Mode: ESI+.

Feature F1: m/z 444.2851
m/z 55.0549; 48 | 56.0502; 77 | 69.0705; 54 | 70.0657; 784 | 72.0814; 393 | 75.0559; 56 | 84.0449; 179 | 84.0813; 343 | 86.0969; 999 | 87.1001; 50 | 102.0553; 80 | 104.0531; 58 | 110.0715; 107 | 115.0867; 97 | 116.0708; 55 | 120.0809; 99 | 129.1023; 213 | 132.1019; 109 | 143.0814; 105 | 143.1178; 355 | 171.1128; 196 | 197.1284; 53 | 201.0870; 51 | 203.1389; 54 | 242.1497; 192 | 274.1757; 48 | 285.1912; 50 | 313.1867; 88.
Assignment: Low-mass fragments fit 143.0814 C6H11N2O2+, 120.0809 C8H10N+, 116.0708 C5H10NO2+, 115.0867 C5H11N2O+, 110.0715 C5H8N3+, 102.0553 C4H8NO2+, 86.0969 C5H12N+, 84.0813 C5H10N+, 84.0449 C4H6NO+, 75.0559 C2H7N2O+, 72.0814 C4H10N+, 70.0657 C4H8N+, 69.0705 C5H9+, 56.0502 C3H6N+. Tentative formulas, best first: C25H38N3O4+ (score 0.22, explains 94%). Retention 2.3 min.

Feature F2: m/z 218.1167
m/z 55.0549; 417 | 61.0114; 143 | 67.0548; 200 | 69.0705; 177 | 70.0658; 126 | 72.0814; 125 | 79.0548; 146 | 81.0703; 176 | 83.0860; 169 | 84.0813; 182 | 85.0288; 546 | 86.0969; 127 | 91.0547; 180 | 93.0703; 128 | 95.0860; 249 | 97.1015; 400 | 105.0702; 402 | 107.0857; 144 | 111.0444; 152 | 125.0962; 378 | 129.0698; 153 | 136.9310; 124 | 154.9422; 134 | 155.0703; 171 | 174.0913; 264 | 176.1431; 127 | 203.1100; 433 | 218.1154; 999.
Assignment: Low-mass fragments fit 129.0698 C10H9+, 111.0444 C6H7O2+, 107.0857 C8H11+, 105.0702 C8H9+, 97.1015 C7H13+, 95.0860 C7H11+, 93.0703 C7H9+, 91.0547 C7H7+, 86.0969 C5H12N+, 85.0288 C4H5O2+, 84.0813 C5H10N+, 83.0860 C6H11+, 81.0703 C6H9+, 79.0548 C6H7+, 72.0814 C4H10N+, 70.0658 C4H8N+, 69.0705 C5H9+, 67.0548 C5H7+, 55.0549 C4H7+. Retention 2.4 min.

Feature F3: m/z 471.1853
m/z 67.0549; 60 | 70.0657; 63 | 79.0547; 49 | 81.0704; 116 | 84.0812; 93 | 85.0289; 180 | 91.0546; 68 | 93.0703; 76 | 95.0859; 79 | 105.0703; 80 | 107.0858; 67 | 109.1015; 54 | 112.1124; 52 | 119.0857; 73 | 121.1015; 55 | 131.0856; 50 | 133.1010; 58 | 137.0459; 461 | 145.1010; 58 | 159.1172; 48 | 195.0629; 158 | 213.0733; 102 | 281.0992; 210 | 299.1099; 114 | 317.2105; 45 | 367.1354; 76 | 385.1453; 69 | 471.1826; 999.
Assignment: Low-mass fragments fit 159.1172 C12H15+, 145.1010 C11H13+, 133.1010 C10H13+, 131.0856 C10H11+, 121.1015 C9H13+, 119.0857 C9H11+, 112.1124 C7H14N+, 109.1015 C8H13+, 107.0858 C8H11+, 105.0703 C8H9+, 95.0859 C7H11+, 93.0703 C7H9+, 91.0546 C7H7+, 85.0289 C4H5O2+, 84.0812 C5H10N+, 81.0704 C6H9+, 79.0547 C6H7+, 70.0657 C4H8N+, 67.0549 C5H7+. Retention 2.6 min.

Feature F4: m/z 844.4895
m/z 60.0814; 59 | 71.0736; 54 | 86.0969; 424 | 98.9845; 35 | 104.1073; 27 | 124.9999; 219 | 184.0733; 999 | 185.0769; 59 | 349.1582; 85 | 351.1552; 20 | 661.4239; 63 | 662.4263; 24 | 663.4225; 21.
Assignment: Low-mass fragments fit 86.0969 C5H12N+, 60.0814 C3H10N+. Retention 3.9 min.

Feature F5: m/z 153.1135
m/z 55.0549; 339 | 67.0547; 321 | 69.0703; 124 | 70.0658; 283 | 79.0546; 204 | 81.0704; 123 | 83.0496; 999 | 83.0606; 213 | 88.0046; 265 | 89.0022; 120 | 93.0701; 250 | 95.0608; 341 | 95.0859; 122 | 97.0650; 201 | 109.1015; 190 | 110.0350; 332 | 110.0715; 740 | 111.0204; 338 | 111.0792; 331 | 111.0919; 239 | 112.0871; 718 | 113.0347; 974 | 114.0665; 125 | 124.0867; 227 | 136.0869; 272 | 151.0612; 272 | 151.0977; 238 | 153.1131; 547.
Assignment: Ion formula C7H13N4+; adduct and structure open. (p = 0.98). Retention 4.0 min.
Peak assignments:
  m/z 55.0549 C4H7+ loss of C3H6N4
  m/z 67.0547 C5H7+ loss of C2H6N4
  m/z 69.0703 C5H9+ loss of C2H4N4
  m/z 70.0658 C4H8N+ loss of C3H5N3
  m/z 83.0606 C4H7N2+ loss of C3H6N2
  m/z 95.0608 C5H7N2+ loss of C2H6N2
  m/z 110.0715 C5H8N3+ loss of C2H5N
  m/z 111.0919 C6H11N2+ loss of CH2N2
  m/z 112.0871 C5H10N3+ loss of C2H3N
  m/z 124.0867 C6H10N3+ loss of CH3N
  m/z 136.0869 C7H10N3+ loss of NH3
  m/z 153.1131 precursor

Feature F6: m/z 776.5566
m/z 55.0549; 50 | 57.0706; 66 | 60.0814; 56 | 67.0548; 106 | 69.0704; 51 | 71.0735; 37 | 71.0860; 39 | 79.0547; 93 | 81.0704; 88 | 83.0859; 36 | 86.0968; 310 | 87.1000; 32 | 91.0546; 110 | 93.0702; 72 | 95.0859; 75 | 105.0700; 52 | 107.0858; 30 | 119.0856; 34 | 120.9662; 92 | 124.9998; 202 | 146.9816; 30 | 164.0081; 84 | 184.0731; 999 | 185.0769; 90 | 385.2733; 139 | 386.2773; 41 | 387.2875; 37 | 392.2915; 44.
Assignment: Tentative composition C45H79NO7P+. This scan alone may not settle the call. (p = 0.75). Retention 5.4 min.
Peak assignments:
  m/z 55.0549 C4H7+
  m/z 57.0706 C4H9+
  m/z 60.0814 C3H10N+
  m/z 67.0548 C5H7+
  m/z 69.0704 C5H9+
  m/z 79.0547 C6H7+
  m/z 81.0704 C6H9+
  m/z 86.0968 C5H12N+
  m/z 91.0546 C7H7+
  m/z 93.0702 C7H9+
  m/z 95.0859 C7H11+
  m/z 105.0700 C8H9+
  m/z 124.9998 C2H6O4P+
  m/z 184.0731 C5H15NO4P+
  m/z 392.2915 C20H43NO4P+

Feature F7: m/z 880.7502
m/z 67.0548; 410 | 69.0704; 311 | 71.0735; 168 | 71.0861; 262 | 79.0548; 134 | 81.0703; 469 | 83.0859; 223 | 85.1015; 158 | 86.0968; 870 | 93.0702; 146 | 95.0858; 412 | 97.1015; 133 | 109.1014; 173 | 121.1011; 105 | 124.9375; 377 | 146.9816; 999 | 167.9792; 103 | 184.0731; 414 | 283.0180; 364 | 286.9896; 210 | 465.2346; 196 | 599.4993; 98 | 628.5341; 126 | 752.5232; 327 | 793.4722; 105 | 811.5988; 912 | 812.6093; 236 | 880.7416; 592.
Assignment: Low-mass fragments fit 121.1011 C9H13+, 109.1014 C8H13+, 97.1015 C7H13+, 95.0858 C7H11+, 93.0702 C7H9+, 86.0968 C5H12N+, 85.1015 C6H13+, 83.0859 C6H11+, 81.0703 C6H9+, 79.0548 C6H7+, 71.0861 C5H11+, 69.0704 C5H9+, 67.0548 C5H7+. Retention 5.6 min.

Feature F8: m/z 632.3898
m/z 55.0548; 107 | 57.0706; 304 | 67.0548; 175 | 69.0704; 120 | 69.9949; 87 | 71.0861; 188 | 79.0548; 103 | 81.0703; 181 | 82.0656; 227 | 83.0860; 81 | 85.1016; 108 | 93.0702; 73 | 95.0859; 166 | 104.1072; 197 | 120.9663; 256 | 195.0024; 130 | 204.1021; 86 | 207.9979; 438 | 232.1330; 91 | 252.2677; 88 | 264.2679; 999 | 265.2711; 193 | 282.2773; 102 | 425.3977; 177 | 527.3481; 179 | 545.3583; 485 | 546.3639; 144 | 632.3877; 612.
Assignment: Low-mass fragments fit 104.1072 C5H14NO+, 95.0859 C7H11+, 93.0702 C7H9+, 85.1016 C6H13+, 83.0860 C6H11+, 82.0656 C5H8N+, 81.0703 C6H9+, 79.0548 C6H7+, 71.0861 C5H11+, 69.0704 C5H9+, 67.0548 C5H7+, 57.0706 C4H9+, 55.0548 C4H7+. Tentative formulas, best first: C34H54N3O8+ (score 0.47, explains 86%). Retention 5.6 min.

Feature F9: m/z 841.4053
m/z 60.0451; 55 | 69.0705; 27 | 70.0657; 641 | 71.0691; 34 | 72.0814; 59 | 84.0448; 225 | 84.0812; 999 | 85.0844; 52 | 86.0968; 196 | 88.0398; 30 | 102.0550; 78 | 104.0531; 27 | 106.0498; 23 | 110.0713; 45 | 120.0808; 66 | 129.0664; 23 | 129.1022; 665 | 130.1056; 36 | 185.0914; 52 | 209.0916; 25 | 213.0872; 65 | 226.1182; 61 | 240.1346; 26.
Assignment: Low-mass fragments fit 120.0808 C8H10N+, 102.0550 C4H8NO2+, 86.0968 C5H12N+, 84.0812 C5H10N+, 84.0448 C4H6NO+, 72.0814 C4H10N+, 70.0657 C4H8N+, 60.0451 C2H6NO+. Retention 6.2 min.

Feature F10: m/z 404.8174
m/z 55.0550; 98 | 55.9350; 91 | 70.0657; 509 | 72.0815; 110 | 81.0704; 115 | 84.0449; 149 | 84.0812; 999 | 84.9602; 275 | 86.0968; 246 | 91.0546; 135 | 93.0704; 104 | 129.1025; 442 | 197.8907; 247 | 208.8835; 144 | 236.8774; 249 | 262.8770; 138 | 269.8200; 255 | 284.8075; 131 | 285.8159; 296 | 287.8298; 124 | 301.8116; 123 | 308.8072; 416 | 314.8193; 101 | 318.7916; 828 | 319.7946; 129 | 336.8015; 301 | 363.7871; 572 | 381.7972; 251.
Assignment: Reads as inorganic or metal-containing ion. (p = 0.80). Retention 6.2 min.

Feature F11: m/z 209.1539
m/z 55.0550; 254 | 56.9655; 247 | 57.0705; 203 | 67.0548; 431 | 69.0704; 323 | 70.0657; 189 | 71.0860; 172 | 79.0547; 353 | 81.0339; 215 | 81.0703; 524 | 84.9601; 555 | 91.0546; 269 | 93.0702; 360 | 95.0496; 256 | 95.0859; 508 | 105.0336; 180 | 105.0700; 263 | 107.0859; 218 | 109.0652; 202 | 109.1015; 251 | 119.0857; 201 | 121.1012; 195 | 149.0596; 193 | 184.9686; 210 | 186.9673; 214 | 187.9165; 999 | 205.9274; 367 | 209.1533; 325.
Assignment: Low-mass fragments fit 121.1012 C9H13+, 119.0857 C9H11+, 109.1015 C8H13+, 109.0652 C7H9O+, 107.0859 C8H11+, 105.0700 C8H9+, 95.0859 C7H11+, 95.0496 C6H7O+, 93.0702 C7H9+, 91.0546 C7H7+, 81.0703 C6H9+, 81.0339 C5H5O+, 79.0547 C6H7+, 71.0860 C5H11+, 69.0704 C5H9+, 67.0548 C5H7+, 57.0705 C4H9+, 55.0550 C4H7+. Retention 6.8 min.

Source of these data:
Organism or sample type: Mus musculus
MS platform: Q Exactive Plus
This injection: time: 10 days of treatment; intestine segment position: B; treatment: carnitine; material: large intestine tissue; health: acute Chagas disease (T. cruzi infected)
Dataset: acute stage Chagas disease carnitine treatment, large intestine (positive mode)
